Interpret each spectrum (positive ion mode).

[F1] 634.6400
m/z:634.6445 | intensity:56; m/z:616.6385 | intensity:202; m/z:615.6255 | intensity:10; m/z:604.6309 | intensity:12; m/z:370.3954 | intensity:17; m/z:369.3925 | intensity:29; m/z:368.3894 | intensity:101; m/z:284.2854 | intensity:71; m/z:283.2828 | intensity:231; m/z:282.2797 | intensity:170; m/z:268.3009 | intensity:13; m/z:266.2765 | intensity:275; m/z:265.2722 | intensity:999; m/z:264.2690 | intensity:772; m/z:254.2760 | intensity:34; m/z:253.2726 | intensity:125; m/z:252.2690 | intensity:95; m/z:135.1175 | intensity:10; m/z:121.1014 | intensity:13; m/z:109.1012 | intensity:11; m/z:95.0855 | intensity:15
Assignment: Tentative composition C42H82NO2+. The selected precursor is its M+2 isotope peak. RT = 25.3 min

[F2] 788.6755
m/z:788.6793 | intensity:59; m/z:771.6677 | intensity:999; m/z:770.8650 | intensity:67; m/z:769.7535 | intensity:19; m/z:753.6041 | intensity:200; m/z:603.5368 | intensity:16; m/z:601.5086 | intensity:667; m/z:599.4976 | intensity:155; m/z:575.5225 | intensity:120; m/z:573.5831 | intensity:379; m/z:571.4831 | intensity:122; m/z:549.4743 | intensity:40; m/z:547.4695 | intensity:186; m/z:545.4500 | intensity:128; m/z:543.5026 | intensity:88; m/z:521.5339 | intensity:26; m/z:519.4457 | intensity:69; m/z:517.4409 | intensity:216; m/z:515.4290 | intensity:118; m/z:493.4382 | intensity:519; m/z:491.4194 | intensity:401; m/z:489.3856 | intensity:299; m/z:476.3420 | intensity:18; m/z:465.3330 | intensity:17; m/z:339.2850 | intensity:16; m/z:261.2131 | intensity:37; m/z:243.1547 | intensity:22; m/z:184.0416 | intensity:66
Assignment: Tentative composition C49H90NO6+. RT = 25.7 min

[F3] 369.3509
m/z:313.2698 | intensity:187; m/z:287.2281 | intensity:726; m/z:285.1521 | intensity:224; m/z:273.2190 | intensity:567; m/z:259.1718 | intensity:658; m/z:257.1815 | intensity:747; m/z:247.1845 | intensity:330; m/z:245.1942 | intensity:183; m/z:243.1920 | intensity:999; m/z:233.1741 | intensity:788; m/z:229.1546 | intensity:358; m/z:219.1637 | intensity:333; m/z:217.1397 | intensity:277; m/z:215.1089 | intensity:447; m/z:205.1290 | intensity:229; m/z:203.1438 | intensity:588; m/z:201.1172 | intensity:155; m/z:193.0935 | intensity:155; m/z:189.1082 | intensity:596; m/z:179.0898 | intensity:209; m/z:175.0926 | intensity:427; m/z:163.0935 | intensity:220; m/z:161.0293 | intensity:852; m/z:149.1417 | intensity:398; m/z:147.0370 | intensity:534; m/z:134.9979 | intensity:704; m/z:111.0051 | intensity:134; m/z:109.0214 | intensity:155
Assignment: Ion formula C27H45+; adduct and structure open. This scan alone may not settle the call. Some main peaks are unassigned, so the spectrum may be mixed. RT = 25.7 min

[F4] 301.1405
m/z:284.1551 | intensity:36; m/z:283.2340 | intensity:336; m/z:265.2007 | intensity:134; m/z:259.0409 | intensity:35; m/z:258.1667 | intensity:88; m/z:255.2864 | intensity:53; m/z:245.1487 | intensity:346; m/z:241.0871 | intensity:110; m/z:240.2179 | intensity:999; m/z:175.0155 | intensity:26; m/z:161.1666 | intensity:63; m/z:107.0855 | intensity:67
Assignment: Tentative composition C16H22NaO4+. This scan alone may not settle the call. Some main peaks are unassigned, so the spectrum may be mixed. RT = 25.7 min

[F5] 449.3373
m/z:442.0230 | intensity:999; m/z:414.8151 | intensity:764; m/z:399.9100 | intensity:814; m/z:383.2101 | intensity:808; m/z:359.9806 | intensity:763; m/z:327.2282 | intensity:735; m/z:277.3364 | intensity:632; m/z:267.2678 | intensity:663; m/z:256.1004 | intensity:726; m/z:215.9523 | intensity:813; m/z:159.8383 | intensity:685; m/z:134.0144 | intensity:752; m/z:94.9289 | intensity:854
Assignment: Tentative composition C26H45N2O4+. This scan alone may not settle the call. RT = 25.6 min

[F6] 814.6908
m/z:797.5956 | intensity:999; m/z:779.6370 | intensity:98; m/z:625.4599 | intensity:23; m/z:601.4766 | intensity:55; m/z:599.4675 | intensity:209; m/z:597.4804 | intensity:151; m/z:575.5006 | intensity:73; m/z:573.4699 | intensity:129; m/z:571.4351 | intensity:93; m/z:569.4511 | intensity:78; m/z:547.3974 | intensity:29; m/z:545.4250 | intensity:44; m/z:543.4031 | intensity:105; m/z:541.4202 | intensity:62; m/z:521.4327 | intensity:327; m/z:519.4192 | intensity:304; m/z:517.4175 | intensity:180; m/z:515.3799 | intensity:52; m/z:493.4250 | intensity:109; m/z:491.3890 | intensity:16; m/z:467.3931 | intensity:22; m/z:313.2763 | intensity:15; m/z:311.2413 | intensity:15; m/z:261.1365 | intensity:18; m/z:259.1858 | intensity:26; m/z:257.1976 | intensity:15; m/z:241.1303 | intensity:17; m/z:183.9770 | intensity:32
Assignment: Tentative composition C51H92NO6+. This scan alone may not settle the call. Some main peaks are unassigned, so the spectrum may be mixed. RT = 25.8 min

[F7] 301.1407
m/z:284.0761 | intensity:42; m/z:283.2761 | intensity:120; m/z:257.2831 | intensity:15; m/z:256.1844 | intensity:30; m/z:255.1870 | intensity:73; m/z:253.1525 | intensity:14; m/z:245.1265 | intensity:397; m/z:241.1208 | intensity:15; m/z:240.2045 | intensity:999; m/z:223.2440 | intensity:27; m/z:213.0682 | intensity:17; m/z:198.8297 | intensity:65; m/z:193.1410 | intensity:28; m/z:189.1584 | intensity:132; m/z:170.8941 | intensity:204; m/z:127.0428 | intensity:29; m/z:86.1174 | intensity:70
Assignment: Tentative composition C16H22NaO4+. This scan alone may not settle the call. Some main peaks are unassigned, so the spectrum may be mixed. RT = 25.5 min

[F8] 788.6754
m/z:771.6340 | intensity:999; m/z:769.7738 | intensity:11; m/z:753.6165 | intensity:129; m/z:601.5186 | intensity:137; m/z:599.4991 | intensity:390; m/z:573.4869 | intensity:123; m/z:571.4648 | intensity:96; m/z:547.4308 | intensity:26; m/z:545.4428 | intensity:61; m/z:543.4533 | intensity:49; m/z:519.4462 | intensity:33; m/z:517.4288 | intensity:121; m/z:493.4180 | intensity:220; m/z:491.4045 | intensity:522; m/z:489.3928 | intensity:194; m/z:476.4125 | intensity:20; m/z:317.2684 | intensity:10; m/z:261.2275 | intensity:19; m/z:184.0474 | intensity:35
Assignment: Tentative composition C49H90NO6+. This scan alone may not settle the call. RT = 25.5 min

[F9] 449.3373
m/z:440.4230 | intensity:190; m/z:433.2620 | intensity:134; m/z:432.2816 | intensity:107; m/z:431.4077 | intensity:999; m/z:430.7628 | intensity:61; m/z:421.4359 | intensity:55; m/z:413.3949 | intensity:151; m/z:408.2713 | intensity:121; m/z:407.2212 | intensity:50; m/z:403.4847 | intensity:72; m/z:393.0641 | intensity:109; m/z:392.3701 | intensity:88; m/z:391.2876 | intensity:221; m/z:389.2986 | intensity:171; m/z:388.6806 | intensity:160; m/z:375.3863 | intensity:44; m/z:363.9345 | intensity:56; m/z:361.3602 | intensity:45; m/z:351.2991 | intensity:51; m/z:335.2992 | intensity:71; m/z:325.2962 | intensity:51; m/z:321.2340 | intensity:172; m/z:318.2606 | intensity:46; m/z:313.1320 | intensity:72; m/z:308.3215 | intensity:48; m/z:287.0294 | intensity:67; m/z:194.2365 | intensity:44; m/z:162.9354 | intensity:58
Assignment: Tentative composition C26H45N2O4+. This scan alone may not settle the call. Some main peaks are unassigned, so the spectrum may be mixed. RT = 25.6 min

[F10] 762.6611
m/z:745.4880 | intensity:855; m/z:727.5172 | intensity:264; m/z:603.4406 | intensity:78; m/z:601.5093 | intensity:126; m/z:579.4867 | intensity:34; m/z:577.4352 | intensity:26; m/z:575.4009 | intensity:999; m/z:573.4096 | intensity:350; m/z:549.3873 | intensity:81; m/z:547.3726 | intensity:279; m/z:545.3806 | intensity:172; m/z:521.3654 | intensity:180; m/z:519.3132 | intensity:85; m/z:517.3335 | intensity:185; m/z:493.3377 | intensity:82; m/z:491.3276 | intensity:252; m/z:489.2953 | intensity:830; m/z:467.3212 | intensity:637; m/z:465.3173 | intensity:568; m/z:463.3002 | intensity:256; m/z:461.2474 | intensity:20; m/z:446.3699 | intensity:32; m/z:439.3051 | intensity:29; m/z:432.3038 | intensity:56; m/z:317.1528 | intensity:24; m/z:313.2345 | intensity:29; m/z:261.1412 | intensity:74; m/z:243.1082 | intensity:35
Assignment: Ion formula C47H88NO6+; adduct and structure open. This scan alone may not settle the call. Some main peaks are unassigned, so the spectrum may be mixed. RT = 25.6 min

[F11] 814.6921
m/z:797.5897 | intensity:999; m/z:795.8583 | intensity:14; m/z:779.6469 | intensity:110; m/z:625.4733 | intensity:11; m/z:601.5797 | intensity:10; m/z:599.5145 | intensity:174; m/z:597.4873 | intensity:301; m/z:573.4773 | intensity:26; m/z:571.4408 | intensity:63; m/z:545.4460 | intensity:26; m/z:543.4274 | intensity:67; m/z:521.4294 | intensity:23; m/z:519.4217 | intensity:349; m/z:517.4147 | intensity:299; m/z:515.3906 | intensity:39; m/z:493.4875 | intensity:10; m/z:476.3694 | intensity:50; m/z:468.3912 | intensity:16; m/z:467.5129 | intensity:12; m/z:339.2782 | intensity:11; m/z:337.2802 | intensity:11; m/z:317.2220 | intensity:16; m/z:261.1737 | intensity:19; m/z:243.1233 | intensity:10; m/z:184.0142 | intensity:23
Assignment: Tentative composition C51H92NO6+. Some main peaks are unassigned, so the spectrum may be mixed. RT = 25.6 min

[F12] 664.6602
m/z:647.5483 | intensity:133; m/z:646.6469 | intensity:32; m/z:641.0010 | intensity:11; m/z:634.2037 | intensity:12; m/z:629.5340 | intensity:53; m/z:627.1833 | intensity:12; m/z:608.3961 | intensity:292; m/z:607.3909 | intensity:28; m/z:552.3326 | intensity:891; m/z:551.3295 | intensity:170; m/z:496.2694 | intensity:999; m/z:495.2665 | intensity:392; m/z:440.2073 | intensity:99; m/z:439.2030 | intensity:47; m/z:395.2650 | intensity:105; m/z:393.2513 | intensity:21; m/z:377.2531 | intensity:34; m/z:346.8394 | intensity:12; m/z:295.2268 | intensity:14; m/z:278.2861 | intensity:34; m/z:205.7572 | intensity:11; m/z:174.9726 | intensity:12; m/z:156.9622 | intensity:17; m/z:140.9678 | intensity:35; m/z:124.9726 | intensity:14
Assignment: Tentative composition C43H86NO3+. Some main peaks are unassigned, so the spectrum may be mixed. RT = 25.5 min

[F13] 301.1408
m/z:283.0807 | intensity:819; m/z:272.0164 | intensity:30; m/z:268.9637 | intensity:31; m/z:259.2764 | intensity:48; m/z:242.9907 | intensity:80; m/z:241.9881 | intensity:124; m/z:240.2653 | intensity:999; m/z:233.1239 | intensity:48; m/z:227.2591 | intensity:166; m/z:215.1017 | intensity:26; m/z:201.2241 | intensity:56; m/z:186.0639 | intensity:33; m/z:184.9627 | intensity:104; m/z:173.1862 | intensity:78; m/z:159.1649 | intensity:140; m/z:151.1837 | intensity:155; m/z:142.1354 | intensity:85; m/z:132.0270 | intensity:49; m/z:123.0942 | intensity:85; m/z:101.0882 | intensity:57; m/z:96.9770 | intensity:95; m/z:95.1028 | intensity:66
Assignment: Ion formula C16H22NaO4+; adduct and structure open. Another ion of the same compound would help confirm this. Some main peaks are unassigned, so the spectrum may be mixed. RT = 25.2 min

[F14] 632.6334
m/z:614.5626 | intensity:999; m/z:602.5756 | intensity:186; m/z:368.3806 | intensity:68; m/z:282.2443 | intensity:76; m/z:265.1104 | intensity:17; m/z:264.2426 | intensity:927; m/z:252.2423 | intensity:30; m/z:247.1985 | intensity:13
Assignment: Ion formula C42H82NO2+; adduct and structure open. This scan alone may not settle the call. Some main peaks are unassigned, so the spectrum may be mixed. RT = 25.3 min

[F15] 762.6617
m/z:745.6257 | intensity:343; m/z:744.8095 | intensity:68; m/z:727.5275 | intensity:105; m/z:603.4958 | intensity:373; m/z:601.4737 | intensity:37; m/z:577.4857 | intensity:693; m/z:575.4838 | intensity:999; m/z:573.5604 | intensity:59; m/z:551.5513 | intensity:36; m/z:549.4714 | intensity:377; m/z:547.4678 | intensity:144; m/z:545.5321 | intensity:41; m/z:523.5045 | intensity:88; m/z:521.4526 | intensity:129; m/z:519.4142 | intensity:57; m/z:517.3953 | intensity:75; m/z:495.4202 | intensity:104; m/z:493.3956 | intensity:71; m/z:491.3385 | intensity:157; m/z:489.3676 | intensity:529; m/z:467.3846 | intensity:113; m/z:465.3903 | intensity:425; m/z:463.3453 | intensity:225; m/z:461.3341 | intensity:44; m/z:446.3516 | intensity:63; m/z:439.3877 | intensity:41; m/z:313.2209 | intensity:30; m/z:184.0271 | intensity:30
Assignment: Tentative composition C47H88NO6+. This scan alone may not settle the call. RT = 25.8 min

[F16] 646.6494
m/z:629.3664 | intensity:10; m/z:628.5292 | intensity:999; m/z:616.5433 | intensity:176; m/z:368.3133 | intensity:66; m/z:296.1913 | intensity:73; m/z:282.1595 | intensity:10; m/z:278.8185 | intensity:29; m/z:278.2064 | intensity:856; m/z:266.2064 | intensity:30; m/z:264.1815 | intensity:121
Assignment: Ion formula C43H84NO2+; adduct and structure open. This scan alone may not settle the call. Some main peaks are unassigned, so the spectrum may be mixed. RT = 25.5 min

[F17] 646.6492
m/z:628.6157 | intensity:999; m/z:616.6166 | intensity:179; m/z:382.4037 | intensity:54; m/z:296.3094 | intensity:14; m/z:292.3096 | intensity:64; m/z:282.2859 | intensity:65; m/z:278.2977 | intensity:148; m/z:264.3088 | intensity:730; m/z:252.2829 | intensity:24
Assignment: Tentatively the lipid Cer 43:1;O2 (C43H85NO3, [M+H-H2O]+). (p = 0.56). RT = 25.6 min.
Peaks: 628.6157 C43H80O2+• | 382.4037 C25H52NO+

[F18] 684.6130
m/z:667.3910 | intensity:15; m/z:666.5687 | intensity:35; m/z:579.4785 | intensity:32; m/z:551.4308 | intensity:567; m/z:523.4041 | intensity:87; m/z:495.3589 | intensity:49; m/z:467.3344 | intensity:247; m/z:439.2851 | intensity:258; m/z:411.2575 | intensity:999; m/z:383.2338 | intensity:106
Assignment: Ion formula C41H82NO6+; adduct and structure open. This scan alone may not settle the call. Some main peaks are unassigned, so the spectrum may be mixed. RT = 25.4 min

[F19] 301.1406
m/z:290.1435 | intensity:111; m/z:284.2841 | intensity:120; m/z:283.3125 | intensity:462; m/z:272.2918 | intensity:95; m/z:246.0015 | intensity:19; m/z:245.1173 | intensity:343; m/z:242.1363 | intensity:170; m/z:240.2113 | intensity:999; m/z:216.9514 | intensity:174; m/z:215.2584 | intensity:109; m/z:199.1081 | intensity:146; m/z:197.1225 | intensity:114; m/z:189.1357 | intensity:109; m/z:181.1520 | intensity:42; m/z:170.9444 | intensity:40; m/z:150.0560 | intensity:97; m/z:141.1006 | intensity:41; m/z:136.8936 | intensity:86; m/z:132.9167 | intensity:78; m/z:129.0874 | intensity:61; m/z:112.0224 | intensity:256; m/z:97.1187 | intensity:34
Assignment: Tentative composition C16H22NaO4+. This scan alone may not settle the call. Some main peaks are unassigned, so the spectrum may be mixed. RT = 25.4 min

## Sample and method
Instrument: LTQ Velos ETD
This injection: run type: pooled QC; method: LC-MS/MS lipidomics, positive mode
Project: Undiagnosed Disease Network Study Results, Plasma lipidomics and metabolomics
